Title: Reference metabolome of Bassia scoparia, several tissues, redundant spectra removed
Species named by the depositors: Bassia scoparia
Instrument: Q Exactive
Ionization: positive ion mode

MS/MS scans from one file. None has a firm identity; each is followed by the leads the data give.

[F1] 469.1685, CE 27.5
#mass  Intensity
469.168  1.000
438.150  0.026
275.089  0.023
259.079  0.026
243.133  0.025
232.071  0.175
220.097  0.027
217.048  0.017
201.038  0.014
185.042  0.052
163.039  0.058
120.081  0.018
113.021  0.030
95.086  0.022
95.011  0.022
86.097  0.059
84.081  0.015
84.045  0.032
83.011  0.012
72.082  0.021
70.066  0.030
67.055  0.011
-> Small ions: 120.081 C8H10N+, 95.086 C7H11+, 86.097 C5H12N+. Often a marker: 86.097 (leucine or isoleucine immonium); isomers are possible. No formula scored well. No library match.

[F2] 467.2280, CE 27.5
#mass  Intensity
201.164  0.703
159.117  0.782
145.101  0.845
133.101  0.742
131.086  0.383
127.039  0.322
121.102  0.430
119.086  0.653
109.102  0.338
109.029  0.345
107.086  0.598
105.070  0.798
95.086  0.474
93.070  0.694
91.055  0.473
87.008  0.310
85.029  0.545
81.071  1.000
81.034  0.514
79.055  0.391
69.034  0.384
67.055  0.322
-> Small ions: 145.101 C11H13+, 105.070 C8H9+, 81.071 C6H9+. No formula scored well. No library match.

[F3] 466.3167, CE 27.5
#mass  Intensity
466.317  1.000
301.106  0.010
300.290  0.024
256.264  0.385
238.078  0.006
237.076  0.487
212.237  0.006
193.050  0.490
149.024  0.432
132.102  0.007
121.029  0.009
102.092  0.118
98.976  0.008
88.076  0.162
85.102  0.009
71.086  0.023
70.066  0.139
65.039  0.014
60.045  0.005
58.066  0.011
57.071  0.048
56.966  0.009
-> Small ions: 102.092 C5H12NO+, 88.076 C4H10NO+. Formula candidates: C26H44NO6+ (77% of fragment height). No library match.

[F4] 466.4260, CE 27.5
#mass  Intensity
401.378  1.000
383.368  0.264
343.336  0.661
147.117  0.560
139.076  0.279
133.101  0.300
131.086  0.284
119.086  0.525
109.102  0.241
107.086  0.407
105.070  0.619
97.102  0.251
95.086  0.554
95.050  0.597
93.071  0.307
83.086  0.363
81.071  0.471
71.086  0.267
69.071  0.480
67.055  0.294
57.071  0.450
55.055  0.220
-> Fragments: 401.378 C28H49O+, 147.117 C11H15+, 105.070 C8H9+, 95.050 C6H7O+. Best ion formula, uncertain: C29H56NO3+.

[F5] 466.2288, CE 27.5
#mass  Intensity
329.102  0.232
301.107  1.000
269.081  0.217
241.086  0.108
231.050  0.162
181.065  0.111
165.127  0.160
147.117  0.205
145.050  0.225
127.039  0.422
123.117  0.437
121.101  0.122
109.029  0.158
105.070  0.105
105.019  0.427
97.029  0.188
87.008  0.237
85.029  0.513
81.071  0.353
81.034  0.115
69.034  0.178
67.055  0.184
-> Fragments: 123.117 C9H15+, 105.019 C3H5O4+, 85.029 C4H5O2+. Best ion formula, uncertain: C20H36NO11+.

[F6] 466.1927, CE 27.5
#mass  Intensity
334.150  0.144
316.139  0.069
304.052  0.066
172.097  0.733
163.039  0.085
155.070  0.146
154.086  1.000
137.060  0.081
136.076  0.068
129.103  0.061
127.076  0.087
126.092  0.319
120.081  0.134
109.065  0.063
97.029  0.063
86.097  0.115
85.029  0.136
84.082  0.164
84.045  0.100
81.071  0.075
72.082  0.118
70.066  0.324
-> Mass differences fit C5H8O4 to 334.150. Best ion formula, uncertain: C19H32NO12+.

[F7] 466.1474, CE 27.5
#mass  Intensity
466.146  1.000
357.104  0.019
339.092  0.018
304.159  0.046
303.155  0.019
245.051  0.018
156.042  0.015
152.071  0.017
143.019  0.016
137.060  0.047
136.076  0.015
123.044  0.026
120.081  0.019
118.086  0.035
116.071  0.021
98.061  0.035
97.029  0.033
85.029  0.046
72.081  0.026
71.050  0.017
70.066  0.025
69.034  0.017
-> Small ions: 118.086 C5H12NO2+, 98.061 C5H8NO+, 97.029 C5H5O2+. No formula scored well. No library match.

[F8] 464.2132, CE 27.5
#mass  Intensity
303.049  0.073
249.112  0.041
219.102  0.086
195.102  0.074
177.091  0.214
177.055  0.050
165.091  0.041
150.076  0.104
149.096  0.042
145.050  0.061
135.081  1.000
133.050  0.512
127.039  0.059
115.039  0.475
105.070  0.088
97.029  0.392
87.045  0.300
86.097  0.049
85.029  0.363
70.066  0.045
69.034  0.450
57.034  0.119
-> Peaks explained: 135.081 C9H11O+, 133.050 C5H9O4+, 115.039 C5H7O3+, 69.034 C4H5O+. [M+NH4]+ of C20H30O11; a weak lead is COc1ccc(CCOC2OC(COC3OC(CO)C(O)C3O)C(O)C(O)C2O)cc1 or something close to it. Class: Organooxygen compounds.
Structure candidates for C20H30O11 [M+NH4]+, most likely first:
  COc1ccc(CCOC2OC(COC3OC(CO)C(O)C3O)C(O)C(O)C2O)cc1 0.36
  COc1ccc(CCOC2OC(COC3OCC(O)C(O)C3O)C(O)C(O)C2O)cc1 0.04
  none of these 0.60

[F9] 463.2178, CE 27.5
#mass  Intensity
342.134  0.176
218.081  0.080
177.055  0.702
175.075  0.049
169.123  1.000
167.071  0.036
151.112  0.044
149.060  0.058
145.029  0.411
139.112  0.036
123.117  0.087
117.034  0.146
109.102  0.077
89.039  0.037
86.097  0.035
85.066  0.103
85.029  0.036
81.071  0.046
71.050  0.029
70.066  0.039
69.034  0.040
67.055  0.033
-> Fragment formulas: 177.055 C10H9O3+, 169.123 C10H17O2+. Best ion formula, uncertain: C21H35O11+.

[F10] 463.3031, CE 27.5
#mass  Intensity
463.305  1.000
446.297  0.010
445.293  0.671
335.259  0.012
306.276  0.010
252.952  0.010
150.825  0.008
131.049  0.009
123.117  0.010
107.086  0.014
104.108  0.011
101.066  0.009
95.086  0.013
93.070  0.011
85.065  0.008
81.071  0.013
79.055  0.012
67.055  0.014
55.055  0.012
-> Mass differences fit H2O to 445.293. Likely formula C25H44O6 ([M+Na]+, ion C25H44NaO6+).

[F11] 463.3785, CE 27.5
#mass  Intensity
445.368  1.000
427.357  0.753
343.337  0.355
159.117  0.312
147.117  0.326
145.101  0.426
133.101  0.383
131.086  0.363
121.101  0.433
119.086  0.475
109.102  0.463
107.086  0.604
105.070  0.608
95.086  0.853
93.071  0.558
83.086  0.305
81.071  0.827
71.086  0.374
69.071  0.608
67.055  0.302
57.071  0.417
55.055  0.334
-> Mass differences fit H2O to 445.368, 2 H2O to 427.357. Fragments: 445.368 C29H49O3+, 427.357 C29H47O2+, 95.086 C7H11+, 81.071 C6H9+. Likely formula C29H50O4 ([M+H]+, ion C29H51O4+).
Structure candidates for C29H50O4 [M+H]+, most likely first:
  CCC(CCC(C)C1CCC2C3COC(=O)C4CC(O)C(O)CC4(C)C3CCC12C)C(C)C 0.29
  none of these 0.71

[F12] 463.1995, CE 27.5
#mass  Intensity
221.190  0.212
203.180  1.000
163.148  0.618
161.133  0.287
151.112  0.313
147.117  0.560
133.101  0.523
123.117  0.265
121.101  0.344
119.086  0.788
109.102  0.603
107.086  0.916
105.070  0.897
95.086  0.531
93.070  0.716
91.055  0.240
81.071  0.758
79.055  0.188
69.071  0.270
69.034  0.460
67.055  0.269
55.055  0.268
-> Small ions: 119.086 C9H11+, 107.086 C8H11+, 105.070 C8H9+. Formula candidates: C21H35O9S+ (84% of fragment height). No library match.

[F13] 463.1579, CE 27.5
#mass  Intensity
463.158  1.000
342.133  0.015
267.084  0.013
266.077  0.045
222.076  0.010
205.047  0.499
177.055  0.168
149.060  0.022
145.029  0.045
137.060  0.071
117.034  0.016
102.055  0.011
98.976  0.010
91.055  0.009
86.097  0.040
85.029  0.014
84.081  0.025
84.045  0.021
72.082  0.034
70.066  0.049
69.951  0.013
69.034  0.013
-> Best ion formula, uncertain: C21H28NaO10+. The call may need more than this one scan.
Structure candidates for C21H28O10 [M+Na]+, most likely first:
  COc1cc(C(O)C(CO)Oc2c(OC)cc(C(O)C(O)CO)cc2OC)ccc1O 0.39
  none of these 0.61

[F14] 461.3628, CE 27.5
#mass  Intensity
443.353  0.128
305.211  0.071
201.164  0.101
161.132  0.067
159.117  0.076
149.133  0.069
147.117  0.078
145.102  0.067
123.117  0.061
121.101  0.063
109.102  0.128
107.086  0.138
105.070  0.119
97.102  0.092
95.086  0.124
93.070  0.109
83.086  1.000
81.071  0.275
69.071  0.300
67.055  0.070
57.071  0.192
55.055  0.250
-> Mass differences fit H2O to 443.353. Likely formula C29H48O4 ([M+H]+, ion C29H49O4+).
Structure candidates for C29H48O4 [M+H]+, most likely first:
  CCC(C=CC(C)C1CCC2C3=CC(O)C4(O)CC(O)CCC4(C)C3(O)CCC21C)C(C)C 0.08
  CCC(C=CC(C)C1CCC(C2=CC(O)C3CC(O)CCC3(C)C2=O)C1(C)CCO)C(C)C 0.03
  CCC(C=CC(C)C1CCC2C3COC(=O)C4CC(O)C(O)CC4(C)C3CCC12C)C(C)C (in silico) 0.03
  none of these 0.86

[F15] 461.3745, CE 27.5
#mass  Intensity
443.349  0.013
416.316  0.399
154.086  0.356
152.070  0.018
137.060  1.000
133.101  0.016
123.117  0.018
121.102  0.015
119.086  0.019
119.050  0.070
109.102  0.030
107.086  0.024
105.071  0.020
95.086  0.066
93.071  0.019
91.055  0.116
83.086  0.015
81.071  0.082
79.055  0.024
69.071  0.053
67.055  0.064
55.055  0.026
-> Likely formula C28H48N2O3 ([M+H]+, ion C28H49N2O3+). Class: Phenols.

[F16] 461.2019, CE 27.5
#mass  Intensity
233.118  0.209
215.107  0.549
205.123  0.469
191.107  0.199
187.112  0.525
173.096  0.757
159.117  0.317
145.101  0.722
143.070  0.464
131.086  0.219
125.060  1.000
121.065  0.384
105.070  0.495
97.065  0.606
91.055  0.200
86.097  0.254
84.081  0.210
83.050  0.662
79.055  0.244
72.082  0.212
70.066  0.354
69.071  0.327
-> Small ions: 145.101 C11H13+, 125.060 C7H9O2+, 83.050 C5H7O+. No formula scored well. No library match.

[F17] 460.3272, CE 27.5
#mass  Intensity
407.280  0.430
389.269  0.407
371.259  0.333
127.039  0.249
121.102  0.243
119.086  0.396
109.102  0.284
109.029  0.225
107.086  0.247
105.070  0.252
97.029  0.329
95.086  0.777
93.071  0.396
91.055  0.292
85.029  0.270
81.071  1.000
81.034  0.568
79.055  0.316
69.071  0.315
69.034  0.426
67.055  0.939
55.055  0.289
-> A weak lead: FA 18:2 ester of glucose, C24H42O7, [M+NH4]+.

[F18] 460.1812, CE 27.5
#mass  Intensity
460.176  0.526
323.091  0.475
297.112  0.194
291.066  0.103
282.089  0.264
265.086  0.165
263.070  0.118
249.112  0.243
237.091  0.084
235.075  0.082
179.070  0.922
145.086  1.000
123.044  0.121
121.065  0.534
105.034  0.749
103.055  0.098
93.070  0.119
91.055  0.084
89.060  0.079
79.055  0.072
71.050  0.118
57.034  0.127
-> Small ions: 145.086 C7H13O3+, 123.044 C7H7O2+, 121.065 C8H9O+. No formula scored well. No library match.

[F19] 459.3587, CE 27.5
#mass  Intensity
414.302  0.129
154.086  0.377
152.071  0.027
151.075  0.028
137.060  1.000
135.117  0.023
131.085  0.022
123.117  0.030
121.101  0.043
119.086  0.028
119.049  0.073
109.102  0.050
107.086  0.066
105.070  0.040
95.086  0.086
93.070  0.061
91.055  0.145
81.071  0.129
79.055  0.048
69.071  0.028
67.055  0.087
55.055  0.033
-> Mass differences fit C2H7N to 414.302. Best ion formula, uncertain: C28H47N2O3+.

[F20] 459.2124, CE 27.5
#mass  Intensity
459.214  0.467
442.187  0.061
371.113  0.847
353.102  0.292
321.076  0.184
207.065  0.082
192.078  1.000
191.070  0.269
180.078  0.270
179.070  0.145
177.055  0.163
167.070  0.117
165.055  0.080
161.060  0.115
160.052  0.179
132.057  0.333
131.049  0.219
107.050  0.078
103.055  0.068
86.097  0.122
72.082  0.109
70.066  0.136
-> Assigned ions: 371.113 C20H19O7+, 191.070 C11H11O3+. Best ion formula, uncertain: C24H31N2O7+.

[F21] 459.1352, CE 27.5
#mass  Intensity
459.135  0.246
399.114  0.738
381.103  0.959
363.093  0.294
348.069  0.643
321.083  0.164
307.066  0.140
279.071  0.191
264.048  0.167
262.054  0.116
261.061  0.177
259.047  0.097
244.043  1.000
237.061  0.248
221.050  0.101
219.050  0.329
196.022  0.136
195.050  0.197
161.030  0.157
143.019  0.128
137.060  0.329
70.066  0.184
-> Mass differences fit C2H4O2 to 399.114, C6H12O6 to 279.071. No formula scored well. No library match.

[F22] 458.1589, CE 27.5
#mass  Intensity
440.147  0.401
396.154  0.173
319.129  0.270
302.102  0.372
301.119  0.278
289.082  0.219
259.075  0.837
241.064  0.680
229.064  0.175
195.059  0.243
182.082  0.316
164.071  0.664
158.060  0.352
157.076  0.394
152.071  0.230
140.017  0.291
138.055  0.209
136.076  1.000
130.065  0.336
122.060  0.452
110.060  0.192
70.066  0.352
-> Assigned ions: 241.064 C10H13N2O3S+, 164.071 C9H10NO2+, 136.076 C8H10NO+, 122.060 C7H8NO+. Likely formula C19H27N3O8S ([M+H]+, ion C19H28N3O8S+).
